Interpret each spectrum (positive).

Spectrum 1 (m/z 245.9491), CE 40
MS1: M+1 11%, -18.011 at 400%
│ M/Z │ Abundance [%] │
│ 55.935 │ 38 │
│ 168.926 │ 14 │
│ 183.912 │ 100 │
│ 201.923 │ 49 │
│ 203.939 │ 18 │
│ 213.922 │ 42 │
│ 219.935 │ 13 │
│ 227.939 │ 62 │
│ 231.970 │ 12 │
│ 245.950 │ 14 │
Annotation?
Likely inorganic or metal-containing ion. (p = 0.80). tR 4.5 min.

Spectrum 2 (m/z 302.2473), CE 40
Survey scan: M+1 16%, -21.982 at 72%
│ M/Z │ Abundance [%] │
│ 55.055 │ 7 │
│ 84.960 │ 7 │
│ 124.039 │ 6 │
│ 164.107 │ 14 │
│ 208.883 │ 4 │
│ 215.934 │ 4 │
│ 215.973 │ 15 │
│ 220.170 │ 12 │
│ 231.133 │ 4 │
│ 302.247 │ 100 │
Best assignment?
Ion formula probably C20H32NO+. A better scan would help confirm this. tR 4.5 min.

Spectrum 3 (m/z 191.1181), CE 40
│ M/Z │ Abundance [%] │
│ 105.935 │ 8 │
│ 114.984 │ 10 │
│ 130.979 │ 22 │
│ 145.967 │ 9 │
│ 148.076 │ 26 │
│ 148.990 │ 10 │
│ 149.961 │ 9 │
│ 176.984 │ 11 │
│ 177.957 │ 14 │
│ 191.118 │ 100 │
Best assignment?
Likely inorganic or metal-containing ion. (p = 0.80) The spectrum may be mixed. tR 4.5 min.

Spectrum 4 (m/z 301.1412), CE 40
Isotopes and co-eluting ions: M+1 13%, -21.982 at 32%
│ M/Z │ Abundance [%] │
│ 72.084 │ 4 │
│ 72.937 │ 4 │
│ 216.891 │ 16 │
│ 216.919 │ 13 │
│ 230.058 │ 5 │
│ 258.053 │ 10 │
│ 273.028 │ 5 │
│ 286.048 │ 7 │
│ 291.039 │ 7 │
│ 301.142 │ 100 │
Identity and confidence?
Ion formula C16H22NaO4+; adduct and structure open. Another ion of the same compound would help confirm this. tR 4.5 min.

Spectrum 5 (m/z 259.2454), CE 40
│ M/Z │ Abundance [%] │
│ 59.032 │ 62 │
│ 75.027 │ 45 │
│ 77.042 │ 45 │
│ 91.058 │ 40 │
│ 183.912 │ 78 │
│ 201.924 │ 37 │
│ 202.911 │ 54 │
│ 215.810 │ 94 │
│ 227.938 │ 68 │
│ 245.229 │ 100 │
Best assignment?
Unassigned. The spectrum may be mixed. tR 4.5 min.

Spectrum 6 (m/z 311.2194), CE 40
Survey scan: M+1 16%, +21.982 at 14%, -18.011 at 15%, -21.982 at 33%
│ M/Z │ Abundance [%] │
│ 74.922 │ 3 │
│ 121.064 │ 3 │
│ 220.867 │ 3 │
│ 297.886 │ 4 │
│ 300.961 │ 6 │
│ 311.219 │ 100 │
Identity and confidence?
Ion formula probably C16H32NaO4+. Another ion of the same compound would help confirm this. tR 4.5 min.

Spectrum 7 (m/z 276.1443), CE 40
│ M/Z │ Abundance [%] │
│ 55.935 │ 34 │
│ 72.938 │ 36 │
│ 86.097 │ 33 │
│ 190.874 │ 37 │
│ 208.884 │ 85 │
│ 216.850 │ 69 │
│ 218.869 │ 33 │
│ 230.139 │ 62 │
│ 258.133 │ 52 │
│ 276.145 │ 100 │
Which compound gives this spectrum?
Neutral losses: H2O to 258.133, CH2O2 to 230.139. Ion formula probably C12H22NO6+. Some main peaks are unassigned, so the spectrum may be mixed. The spectrum may be mixed. tR 4.5 min.

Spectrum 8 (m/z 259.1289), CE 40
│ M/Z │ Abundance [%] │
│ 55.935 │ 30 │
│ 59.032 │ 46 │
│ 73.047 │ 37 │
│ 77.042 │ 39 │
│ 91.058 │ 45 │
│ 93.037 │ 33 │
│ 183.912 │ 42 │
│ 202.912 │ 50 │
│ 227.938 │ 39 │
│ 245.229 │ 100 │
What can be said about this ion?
Ion formula probably C11H19N2O5+. A better scan would help confirm this. Some main peaks are unassigned, so the spectrum may be mixed. The spectrum may be mixed. tR 4.5 min.

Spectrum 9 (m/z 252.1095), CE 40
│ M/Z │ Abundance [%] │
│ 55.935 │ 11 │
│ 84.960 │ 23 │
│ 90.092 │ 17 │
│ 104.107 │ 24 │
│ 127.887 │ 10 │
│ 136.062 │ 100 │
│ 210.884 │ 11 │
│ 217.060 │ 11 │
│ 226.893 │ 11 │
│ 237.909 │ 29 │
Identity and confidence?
Ion formula C10H14N5O3+; adduct and structure open. A better scan would help confirm this. The spectrum may be mixed. tR 4.5 min.

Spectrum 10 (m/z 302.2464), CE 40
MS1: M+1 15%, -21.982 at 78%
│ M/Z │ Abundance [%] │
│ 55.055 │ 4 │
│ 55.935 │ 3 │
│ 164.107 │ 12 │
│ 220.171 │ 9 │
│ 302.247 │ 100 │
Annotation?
Ion formula probably C20H32NO+. A better scan would help confirm this. (p = 0.86). tR 4.5 min.
Possible structures for C20H31NO [M+H]+ (probability): 0.19 7-cyclohexyliminodispiro[5.1.58.16]tetradecan-14-one, O=C1C2(CCCCC2)C(=NC2CCCCC2)C12CCCCC2 | 0.03 N-cyclohexyl-4-heptylbenzamide, CCCCCCCc1ccc(C(=O)NC2CCCCC2)cc1 | 0.03 3-(4-tert-butylphenyl)-N-cyclohexyl-N-methylpropanamide, CN(C(=O)CCc1ccc(C(C)(C)C)cc1)C1CCCCC1 | 0.75 none of these

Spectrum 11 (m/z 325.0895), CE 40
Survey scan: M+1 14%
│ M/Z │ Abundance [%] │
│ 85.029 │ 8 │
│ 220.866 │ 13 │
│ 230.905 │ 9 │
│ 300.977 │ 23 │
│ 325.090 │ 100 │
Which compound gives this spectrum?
Ion formula probably C13H18NaO8+. A better scan would help confirm this. tR 4.5 min.

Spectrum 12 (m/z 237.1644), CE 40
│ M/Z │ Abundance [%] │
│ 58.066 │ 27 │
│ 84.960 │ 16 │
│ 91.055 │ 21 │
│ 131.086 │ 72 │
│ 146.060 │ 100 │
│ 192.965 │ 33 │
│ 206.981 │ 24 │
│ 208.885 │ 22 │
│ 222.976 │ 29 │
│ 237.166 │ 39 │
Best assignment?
Low-mass fragments fit 131.086 C10H11+, 91.055 C7H7+, 58.066 C3H8N+. Possible markers: 91.055 (benzyl or tropylium). The spectrum may be mixed. tR 4.5 min.

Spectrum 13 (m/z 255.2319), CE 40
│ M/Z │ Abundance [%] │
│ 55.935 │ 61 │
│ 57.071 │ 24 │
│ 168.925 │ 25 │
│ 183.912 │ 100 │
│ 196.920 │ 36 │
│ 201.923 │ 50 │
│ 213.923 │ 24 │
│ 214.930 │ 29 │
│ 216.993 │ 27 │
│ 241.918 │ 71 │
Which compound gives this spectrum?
Ion formula probably C16H31O2+. This spectrum alone may not be enough to confirm it. Some main peaks are unassigned, so the spectrum may be mixed. The spectrum may be mixed. tR 4.5 min.

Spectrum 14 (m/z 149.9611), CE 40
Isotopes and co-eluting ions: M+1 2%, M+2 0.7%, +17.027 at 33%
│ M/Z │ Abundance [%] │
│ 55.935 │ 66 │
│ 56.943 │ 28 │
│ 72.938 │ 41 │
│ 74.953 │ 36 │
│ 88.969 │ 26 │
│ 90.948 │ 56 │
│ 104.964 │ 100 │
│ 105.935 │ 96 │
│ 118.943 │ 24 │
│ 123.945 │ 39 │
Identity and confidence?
Likely inorganic or metal-containing ion. (p = 0.80). tR 4.5 min.

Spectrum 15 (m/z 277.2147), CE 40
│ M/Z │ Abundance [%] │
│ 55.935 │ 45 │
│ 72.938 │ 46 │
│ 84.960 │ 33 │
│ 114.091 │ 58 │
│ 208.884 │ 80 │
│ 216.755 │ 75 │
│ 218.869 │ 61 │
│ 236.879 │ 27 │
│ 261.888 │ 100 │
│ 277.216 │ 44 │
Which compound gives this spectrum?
Likely inorganic or metal-containing ion. (p = 0.80) The spectrum may be mixed. tR 4.5 min.

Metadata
Source: Triticum aestivum
Acquired on: Thermo Q Exactive HF-X Orbitrap
Extract: 80% methanol
Strain: Zhengmai 7698
Method: positive polarity, C18
Material: grain
Run details: sample source: wheat grains; chromatography: Reversed phase; Thermo Hypersil GOLD C18 (100 x 2.1mm, 1.9um)
Project: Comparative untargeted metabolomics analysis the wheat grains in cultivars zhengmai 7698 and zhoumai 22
